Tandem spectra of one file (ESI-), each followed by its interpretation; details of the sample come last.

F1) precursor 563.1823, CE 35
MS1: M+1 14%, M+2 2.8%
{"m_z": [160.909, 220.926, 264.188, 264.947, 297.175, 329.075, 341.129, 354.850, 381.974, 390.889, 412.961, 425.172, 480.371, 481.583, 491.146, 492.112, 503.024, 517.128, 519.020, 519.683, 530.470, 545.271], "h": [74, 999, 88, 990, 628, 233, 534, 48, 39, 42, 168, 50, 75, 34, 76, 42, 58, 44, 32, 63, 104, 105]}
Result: Ranked ion formulas (unconfirmed): C24H37O11P2- 0.77. The first would be C24H38O11P2 as [M-H]-. Assuming C24H37O11P2-: assigned ions: 341.129 C13H27O6P2-, 297.175 C13H31O3P2-, 220.926 CH3O9P2-. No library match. Observed at 20.6 min.

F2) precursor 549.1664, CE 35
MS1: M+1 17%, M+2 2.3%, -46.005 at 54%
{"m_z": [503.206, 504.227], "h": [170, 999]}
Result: Best ion formula, uncertain: C19H33O18-. This scan alone may not settle the call. Some main peaks are unassigned, so the spectrum may be mixed. Observed at 20.4 min.

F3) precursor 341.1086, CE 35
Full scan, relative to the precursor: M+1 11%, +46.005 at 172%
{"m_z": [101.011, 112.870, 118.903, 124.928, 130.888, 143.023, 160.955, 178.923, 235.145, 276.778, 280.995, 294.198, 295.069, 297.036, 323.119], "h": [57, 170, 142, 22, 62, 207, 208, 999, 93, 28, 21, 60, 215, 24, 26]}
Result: Best ion formula, uncertain: C12H21O11-. This ion alone may not settle the call. Some main peaks are unassigned, so the spectrum may be mixed. Observed at 20.6 min.

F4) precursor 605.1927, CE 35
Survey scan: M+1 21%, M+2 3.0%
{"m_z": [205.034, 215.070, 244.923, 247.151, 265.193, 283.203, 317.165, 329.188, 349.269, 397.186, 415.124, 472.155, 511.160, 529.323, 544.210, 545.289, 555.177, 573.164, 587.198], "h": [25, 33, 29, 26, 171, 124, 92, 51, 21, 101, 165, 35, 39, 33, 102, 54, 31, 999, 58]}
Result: Ranked ion formulas (unconfirmed): C26H39O12P2- 0.78. The first would be C26H40O12P2 as [M-H]-. Assuming C26H39O12P2-: assigned ions: 573.164 C25H35O11P2-, 329.188 C17H30O4P-, 317.165 C12H31O5P2-, 283.203 C13H32O4P-, 265.193 C13H30O3P-. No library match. Observed at 20.6 min.

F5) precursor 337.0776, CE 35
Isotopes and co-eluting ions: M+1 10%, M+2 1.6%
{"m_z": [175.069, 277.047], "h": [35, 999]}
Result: Ion formula C12H17O11-; adduct and structure open. This scan alone may not settle the call. Some main peaks are unassigned, so the spectrum may be mixed. Observed at 20.7 min.

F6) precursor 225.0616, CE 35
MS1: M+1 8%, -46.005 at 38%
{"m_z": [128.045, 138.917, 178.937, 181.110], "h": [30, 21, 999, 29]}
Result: Best ion formula, uncertain: C7H13O8-. Some main peaks are unassigned, so the spectrum may be mixed. Observed at 20.9 min.

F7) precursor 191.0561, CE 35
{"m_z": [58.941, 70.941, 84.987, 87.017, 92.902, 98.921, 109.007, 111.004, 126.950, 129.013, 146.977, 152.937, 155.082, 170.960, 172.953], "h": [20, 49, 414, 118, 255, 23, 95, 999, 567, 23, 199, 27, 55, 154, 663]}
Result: Best ion formula, uncertain: C7H11O6-. Some main peaks are unassigned, so the spectrum may be mixed. The spectrum may be mixed. Observed at 20.3 min.

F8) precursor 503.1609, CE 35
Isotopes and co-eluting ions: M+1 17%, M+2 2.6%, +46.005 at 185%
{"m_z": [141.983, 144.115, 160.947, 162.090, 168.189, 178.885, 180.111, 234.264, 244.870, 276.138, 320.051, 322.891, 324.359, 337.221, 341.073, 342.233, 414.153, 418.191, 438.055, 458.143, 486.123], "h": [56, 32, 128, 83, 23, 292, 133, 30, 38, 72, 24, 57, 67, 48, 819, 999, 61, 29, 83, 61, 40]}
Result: Best ion formula, uncertain: C18H31O16-. This ion alone may not settle the call. Some main peaks are unassigned, so the spectrum may be mixed. Observed at 20.4 min.

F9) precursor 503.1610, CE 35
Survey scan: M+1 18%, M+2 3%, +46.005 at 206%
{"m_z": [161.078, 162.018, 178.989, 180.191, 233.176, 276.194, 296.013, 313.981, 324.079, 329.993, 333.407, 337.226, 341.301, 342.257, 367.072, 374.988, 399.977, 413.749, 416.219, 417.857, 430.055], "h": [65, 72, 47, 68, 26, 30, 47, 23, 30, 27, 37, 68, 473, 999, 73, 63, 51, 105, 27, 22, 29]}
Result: Best ion formula, uncertain: C18H31O16-. This ion alone may not settle the call. Some main peaks are unassigned, so the spectrum may be mixed. Observed at 20.5 min.

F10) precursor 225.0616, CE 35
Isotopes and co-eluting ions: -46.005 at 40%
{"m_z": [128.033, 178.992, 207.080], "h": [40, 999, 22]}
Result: Best ion formula, uncertain: C7H13O8-. Some main peaks are unassigned, so the spectrum may be mixed. Observed at 20.8 min.

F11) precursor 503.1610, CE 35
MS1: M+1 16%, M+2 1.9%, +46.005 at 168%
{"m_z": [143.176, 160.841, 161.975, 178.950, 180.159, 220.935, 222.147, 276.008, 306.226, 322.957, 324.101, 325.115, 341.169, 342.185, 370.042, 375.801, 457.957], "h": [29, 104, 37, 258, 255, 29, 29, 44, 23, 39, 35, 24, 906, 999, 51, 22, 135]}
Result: Best ion formula, uncertain: C18H31O16-. This ion alone may not settle the call. Some main peaks are unassigned, so the spectrum may be mixed. Observed at 20.4 min.

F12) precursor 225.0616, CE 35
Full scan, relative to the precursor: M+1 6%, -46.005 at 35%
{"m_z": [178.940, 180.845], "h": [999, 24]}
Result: Best ion formula, uncertain: C7H13O8-. Some main peaks are unassigned, so the spectrum may be mixed. Observed at 20.3 min.

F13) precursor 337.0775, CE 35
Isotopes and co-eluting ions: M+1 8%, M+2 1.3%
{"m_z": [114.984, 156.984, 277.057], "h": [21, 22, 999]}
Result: Best ion formula, uncertain: C12H17O11-. (p = 0.87). Observed at 20.7 min.
Peak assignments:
  277.057 = C10H13O9- (loss of C2H4O2)

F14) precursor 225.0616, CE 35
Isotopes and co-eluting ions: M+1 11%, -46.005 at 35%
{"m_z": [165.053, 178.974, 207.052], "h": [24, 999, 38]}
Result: Best ion formula, uncertain: C7H13O8-. Some main peaks are unassigned, so the spectrum may be mixed. Observed at 20.4 min.

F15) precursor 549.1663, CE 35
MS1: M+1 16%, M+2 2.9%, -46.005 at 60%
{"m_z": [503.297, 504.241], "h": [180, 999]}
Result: Best ion formula, uncertain: C19H33O18-. This scan alone may not settle the call. Some main peaks are unassigned, so the spectrum may be mixed. Observed at 20.4 min.

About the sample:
Listed for the study as a whole: Petroselinum crispum, blank sample
Mass spectrometer: LTQ-FT (Thermo Fisher Scientific)
Sample: tissue: shoot; treatment: greenhouse grown; cultivar: Paramount; organism: Petroselinum crispum
Dataset: LC-MS analysis of parsley
